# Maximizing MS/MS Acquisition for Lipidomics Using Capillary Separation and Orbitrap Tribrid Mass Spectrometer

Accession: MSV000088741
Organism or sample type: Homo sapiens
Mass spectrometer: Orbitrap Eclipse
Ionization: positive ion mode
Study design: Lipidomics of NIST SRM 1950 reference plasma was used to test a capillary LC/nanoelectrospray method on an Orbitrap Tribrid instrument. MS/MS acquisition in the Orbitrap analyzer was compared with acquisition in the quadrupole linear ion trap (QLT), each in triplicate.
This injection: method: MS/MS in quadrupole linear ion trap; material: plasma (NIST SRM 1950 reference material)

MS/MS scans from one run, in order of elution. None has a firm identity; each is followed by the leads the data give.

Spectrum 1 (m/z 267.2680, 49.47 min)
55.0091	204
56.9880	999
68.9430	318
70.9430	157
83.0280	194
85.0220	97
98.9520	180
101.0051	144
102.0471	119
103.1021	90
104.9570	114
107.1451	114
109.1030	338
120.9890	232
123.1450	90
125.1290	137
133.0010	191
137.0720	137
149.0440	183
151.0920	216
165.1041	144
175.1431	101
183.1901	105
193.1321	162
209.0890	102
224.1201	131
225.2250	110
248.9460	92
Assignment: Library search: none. Formula: undetermined.

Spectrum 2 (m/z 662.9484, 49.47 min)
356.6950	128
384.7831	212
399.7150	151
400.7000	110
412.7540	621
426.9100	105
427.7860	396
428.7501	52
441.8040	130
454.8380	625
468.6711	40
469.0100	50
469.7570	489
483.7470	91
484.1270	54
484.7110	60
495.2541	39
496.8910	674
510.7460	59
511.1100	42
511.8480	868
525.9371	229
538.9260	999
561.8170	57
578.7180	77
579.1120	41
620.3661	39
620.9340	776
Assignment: Likely inorganic or metal-containing ion. (p = 0.65)

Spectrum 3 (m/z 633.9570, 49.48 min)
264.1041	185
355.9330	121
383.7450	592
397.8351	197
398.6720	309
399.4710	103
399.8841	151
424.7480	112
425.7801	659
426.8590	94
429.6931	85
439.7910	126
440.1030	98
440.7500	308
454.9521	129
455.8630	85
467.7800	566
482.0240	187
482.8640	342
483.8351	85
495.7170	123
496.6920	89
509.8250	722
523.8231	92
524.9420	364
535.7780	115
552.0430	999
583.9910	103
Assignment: Likely inorganic or metal-containing ion. (p = 0.65)

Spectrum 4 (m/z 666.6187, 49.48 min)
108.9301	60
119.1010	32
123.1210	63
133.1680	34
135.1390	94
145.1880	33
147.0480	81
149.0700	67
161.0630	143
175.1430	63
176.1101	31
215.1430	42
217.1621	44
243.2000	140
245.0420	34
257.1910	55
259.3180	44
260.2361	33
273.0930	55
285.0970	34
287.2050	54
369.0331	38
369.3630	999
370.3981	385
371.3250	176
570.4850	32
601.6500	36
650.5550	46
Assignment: Ion formula probably C45H80NO2+. This scan alone may not settle the call.

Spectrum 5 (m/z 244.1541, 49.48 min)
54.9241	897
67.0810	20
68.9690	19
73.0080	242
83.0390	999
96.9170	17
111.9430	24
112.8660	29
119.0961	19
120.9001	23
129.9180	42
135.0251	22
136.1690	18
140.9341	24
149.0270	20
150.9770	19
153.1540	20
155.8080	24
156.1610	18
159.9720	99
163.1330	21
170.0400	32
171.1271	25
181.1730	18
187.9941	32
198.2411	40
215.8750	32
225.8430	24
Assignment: The ion is C12H22NO4+. This scan alone may not settle the call. Much of the strong signal is not assigned to this ion.

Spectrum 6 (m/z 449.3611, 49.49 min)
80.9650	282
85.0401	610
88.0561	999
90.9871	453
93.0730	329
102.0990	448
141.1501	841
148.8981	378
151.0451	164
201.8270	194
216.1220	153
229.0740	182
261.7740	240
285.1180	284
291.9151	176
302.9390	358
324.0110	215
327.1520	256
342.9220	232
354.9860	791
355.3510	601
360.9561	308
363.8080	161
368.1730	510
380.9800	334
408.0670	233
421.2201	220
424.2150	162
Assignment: Ion formula probably C26H50NaO4+. Another ion of the same compound would help confirm this. Much of the strong signal is not assigned to this ion.

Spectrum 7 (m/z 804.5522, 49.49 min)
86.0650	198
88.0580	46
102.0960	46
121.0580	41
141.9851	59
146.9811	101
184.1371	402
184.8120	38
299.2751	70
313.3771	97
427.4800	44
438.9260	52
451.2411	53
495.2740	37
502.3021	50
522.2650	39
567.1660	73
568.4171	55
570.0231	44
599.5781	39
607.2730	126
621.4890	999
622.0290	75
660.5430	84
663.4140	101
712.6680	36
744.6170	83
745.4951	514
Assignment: Ion formula probably C44H80NNaO8P+.

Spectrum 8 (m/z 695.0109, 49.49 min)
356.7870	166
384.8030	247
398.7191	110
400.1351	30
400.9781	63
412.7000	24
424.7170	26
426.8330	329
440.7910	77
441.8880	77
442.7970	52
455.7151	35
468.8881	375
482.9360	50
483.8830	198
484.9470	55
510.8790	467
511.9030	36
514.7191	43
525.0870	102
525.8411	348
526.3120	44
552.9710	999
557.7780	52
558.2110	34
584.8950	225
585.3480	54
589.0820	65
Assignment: Likely inorganic or metal-containing ion. (p = 0.65)

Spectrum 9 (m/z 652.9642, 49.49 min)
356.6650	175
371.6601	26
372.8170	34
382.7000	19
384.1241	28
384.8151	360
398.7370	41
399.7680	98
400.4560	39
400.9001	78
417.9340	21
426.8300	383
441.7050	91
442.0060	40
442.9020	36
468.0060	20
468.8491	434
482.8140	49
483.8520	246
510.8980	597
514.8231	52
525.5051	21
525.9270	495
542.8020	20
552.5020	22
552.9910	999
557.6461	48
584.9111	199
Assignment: Likely inorganic or metal-containing ion. (p = 0.65)

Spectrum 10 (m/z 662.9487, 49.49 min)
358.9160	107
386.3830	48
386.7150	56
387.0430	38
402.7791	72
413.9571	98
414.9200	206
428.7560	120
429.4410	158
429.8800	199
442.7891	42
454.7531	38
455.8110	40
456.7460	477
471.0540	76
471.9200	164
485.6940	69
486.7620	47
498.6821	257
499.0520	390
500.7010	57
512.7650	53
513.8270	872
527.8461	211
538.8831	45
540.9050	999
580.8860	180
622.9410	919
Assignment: Likely inorganic or metal-containing ion. (p = 0.65)

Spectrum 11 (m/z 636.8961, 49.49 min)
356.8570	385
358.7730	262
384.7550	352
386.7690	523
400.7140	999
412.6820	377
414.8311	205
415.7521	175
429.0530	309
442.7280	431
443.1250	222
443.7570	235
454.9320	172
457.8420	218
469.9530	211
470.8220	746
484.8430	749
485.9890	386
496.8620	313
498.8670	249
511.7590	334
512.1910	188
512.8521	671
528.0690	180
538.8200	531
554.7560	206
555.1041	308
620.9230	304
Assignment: Likely inorganic or metal-containing ion. (p = 0.65)

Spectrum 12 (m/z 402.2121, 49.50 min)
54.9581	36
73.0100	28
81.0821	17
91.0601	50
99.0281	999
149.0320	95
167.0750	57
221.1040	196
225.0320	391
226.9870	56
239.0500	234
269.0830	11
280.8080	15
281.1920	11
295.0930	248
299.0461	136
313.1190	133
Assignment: Likely siloxane background ion. This scan alone may not settle the call. (p = 0.93)

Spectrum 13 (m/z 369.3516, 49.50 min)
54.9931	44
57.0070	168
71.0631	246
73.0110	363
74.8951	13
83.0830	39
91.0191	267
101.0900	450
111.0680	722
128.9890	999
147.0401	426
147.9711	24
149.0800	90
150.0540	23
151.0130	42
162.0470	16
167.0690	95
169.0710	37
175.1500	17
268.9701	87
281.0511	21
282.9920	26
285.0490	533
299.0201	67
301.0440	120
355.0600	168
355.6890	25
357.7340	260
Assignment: Ion formula probably C27H45+. Possibly formed in the source. Much of the strong signal is not assigned to this ion.

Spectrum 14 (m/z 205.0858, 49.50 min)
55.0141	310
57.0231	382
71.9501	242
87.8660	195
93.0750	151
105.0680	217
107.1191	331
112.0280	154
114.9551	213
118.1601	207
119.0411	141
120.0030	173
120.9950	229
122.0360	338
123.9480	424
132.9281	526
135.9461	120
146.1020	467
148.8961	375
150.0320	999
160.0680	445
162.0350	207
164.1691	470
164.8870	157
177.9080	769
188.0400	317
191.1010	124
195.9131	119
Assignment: Ion formula probably C12H13O3+. Much of the strong signal is not assigned to this ion.

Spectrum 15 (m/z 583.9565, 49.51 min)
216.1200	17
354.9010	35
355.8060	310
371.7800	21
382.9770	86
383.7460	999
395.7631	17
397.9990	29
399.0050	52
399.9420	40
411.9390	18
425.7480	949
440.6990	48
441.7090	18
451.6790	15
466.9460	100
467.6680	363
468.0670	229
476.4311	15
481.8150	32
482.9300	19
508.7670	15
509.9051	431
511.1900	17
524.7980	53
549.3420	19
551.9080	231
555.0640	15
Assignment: Likely inorganic or metal-containing ion. (p = 0.65)
